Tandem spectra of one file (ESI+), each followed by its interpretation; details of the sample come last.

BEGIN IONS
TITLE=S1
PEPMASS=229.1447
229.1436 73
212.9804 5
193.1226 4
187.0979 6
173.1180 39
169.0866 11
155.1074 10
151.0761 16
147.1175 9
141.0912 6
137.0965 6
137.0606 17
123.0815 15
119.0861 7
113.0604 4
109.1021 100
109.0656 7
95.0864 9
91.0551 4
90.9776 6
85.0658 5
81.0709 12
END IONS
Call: Ranked ion formulas (unconfirmed): C12H21O4+ 0.84. Top candidate: [M+H]+ of C12H20O4. Low-mass fragments fit 123.0815 C8H11O+, 109.1021 C8H13+, 109.0656 C7H9O+, 95.0864 C7H11+, 81.0709 C6H9+. Retention time: 11.1 min. CE 25.

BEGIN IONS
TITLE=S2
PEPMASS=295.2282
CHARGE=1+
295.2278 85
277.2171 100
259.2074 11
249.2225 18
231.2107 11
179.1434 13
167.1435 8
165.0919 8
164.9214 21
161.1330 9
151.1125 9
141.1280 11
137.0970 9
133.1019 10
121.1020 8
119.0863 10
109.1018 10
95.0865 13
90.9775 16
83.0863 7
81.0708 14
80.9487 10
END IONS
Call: C18H31O3+; most likely C18H30O3 as [M+H]+. No structure assigned. Retention time: 11.2 min. CE 25.

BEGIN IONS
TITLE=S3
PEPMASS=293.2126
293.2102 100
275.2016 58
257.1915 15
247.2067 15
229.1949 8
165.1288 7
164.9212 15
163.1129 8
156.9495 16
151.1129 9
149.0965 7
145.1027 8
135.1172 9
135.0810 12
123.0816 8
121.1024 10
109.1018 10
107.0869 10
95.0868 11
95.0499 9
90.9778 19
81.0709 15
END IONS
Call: Losses from the precursor: 2 H2O to 257.1915. Low-mass fragments fit 121.1024 C9H13+, 109.1018 C8H13+, 107.0869 C8H11+, 95.0868 C7H11+, 81.0709 C6H9+. Retention time: 11.2 min. CE 25.

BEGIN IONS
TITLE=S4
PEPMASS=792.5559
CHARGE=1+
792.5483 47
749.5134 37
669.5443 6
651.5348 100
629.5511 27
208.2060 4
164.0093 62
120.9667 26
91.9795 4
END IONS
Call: Composition C43H80NNaO8P+; not identified further. Class: Glycerophospholipids. Estimated probability 0.96. Retention time: 11.2 min. CE 25.

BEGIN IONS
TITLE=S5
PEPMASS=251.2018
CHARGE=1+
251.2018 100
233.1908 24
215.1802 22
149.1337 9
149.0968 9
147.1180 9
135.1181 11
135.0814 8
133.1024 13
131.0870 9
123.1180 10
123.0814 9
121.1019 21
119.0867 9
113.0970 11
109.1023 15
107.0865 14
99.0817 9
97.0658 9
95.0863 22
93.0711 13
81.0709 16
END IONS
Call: Composition C16H27O2+; not identified further. Estimated probability 1.00. Retention time: 11.2 min. CE 25.

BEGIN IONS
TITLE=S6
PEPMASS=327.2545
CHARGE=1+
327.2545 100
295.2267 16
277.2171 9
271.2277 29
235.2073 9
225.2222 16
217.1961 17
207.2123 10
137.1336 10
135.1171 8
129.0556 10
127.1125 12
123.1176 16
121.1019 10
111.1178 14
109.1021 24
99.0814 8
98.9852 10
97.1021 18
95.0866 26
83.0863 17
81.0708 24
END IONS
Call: Composition C19H35O4+; not identified further. Estimated probability 0.97. Retention time: 11.1 min. CE 25.

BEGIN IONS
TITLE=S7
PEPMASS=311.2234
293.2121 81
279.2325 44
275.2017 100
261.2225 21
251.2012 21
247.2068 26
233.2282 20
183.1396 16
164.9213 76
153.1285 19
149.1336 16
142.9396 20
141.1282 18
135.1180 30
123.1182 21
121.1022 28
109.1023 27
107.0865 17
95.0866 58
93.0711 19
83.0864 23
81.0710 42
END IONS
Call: Composition C18H31O4+; not identified further. Estimated probability 1.00. The spectrum may be mixed. Retention time: 11.3 min. CE 25.

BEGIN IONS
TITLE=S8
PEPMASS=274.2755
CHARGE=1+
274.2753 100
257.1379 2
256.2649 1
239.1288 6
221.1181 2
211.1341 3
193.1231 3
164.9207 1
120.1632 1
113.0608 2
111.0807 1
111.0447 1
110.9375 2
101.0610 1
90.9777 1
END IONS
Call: Tentative composition C16H36NO2+. Retention time: 11.2 min. CE 25.

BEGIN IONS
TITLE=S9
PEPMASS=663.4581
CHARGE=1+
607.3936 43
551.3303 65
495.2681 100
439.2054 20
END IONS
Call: [M+H]+ of C42H63O4P; best candidate, uncertain: Tris(2,4-di-tert-butylphenyl)phosphate, CC(C)(C)c1ccc(OP(=O)(Oc2ccc(C(C)(C)C)cc2C(C)(C)C)Oc2ccc(C(C)(C)C)cc2C(C)(C)C)c(C(C)(C)C)c1. Estimated probability 0.54. Retention time: 11.2 min. CE 25.
Structure candidates for C42H63O4P [M+H]+, most likely first: Tris(2,4-di-tert-butylphenyl)phosphate, CC(C)(C)c1ccc(OP(=O)(Oc2ccc(C(C)(C)C)cc2C(C)(C)C)Oc2ccc(C(C)(C)C)cc2C(C)(C)C)c(C(C)(C)C)c1: 0.54; tris(3,5-ditert-butylphenyl) phosphate, CC(C)(C)c1cc(OP(=O)(Oc2cc(C(C)(C)C)cc(C(C)(C)C)c2)Oc2cc(C(C)(C)C)cc(C(C)(C)C)c2)cc(C(C)(C)C)c1: 0.04; something else: 0.42

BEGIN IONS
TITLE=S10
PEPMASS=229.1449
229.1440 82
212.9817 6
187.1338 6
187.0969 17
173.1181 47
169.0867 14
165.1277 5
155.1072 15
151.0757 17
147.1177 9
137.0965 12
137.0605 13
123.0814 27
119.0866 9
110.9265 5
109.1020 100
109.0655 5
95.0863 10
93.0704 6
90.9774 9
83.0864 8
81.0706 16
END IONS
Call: C12H21O4+; most likely C12H20O4 as [M+H]+. No structure assigned. Estimated probability 0.76. Retention time: 11.3 min. CE 25.

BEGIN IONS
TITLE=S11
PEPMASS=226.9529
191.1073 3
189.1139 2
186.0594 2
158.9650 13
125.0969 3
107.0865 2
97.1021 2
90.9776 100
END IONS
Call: Probably not a sample metabolite as such: salt cluster ion, C3HO4F3Na3+. Estimated probability 0.97. Retention time: 11.3 min. CE 25.

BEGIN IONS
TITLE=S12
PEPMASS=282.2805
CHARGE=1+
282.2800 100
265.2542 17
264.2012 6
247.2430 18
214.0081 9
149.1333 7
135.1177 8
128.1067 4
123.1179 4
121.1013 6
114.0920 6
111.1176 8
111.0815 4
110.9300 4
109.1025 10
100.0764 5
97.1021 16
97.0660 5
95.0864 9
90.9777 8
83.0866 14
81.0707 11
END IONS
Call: Composition C18H36NO+; not identified further. Class: Fatty Acyls. Estimated probability 1.00. Retention time: 11.1 min. CE 25.

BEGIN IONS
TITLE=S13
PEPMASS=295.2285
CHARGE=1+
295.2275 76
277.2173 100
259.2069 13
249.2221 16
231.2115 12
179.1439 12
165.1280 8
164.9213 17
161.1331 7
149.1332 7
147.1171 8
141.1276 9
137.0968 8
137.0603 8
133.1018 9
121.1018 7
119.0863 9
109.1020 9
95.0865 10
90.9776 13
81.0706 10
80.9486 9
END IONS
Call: Composition C18H31O3+; not identified further. Retention time: 11.3 min. CE 25.

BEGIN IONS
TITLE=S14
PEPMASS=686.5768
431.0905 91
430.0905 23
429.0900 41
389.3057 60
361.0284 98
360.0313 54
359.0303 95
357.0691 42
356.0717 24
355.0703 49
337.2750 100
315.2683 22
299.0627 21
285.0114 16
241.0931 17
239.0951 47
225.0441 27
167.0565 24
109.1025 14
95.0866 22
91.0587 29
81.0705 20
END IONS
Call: Tentative composition C43H76NO5+. The spectrum may be mixed. Retention time: 11.3 min. CE 25.

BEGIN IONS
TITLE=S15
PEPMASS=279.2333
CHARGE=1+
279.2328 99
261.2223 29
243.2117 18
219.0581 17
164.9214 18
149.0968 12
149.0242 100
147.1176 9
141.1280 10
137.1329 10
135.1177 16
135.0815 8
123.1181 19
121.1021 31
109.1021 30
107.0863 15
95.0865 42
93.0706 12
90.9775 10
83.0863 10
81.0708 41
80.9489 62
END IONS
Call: Composition C18H31O2+; not identified further. The spectrum may be mixed. Retention time: 11.2 min. CE 25.

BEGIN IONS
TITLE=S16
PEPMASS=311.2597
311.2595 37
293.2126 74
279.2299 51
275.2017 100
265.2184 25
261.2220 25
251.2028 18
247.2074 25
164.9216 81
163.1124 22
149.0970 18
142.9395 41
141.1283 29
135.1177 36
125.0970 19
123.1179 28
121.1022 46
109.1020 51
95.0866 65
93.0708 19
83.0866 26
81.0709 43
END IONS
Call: Composition C19H35O3+; not identified further. This scan alone may not settle the call. Estimated probability 0.98. The spectrum may be mixed. Retention time: 11.2 min. CE 25.

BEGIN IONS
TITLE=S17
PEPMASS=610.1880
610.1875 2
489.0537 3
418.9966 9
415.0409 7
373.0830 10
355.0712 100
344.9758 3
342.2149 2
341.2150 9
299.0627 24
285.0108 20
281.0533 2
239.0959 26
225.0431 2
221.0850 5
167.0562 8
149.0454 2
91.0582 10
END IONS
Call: Reads as siloxane background ion. Estimated probability 0.95. Retention time: 11.2 min. CE 25.

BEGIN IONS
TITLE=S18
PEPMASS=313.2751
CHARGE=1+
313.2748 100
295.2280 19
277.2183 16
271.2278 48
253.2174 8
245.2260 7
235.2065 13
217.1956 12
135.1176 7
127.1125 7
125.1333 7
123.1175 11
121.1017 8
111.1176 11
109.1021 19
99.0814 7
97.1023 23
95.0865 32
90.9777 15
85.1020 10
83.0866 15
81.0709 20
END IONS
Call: Composition C19H37O3+; not identified further. May be an in-source fragment. Estimated probability 0.99. Retention time: 11.1 min. CE 25.

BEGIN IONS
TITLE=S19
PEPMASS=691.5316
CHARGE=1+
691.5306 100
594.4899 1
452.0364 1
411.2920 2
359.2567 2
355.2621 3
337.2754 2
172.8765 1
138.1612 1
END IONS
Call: Tentative composition C43H72NaO5+. This scan alone may not settle the call. Retention time: 11.2 min. CE 25.

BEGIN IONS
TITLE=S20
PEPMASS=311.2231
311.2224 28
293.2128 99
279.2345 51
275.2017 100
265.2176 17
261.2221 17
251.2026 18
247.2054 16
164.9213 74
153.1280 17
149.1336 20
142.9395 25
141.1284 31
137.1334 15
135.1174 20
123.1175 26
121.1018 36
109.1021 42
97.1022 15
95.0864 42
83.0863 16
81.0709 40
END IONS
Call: Composition C18H31O4+; not identified further. Estimated probability 0.98. The spectrum may be mixed. Retention time: 11.1 min. CE 25.

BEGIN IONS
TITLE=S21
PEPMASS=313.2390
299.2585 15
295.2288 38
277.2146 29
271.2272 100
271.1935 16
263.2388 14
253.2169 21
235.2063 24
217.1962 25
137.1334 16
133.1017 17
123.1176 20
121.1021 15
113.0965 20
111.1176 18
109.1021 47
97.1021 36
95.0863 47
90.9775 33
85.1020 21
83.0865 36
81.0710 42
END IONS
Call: Composition C18H33O4+; not identified further. Estimated probability 0.98. The spectrum may be mixed. Retention time: 11.2 min. CE 25.

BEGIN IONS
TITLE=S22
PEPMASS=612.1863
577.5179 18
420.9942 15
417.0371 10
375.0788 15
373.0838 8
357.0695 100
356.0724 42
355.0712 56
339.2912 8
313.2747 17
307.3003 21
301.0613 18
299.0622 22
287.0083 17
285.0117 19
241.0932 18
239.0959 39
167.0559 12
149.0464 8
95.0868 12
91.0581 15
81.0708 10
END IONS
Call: Low-mass fragments fit 95.0868 C7H11+, 81.0708 C6H9+. Retention time: 11.2 min. CE 25.

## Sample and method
Organism or sample type: Mus musculus
Instrument: Thermo Q Exactive Plus Orbitrap
Method: positive mode, reversed phase C18
Treatment: high-fat diet
Material: liver
Time: 16 weeks
Genotype: LBP overexpression knock-in (LBP KI/KI)
Sample: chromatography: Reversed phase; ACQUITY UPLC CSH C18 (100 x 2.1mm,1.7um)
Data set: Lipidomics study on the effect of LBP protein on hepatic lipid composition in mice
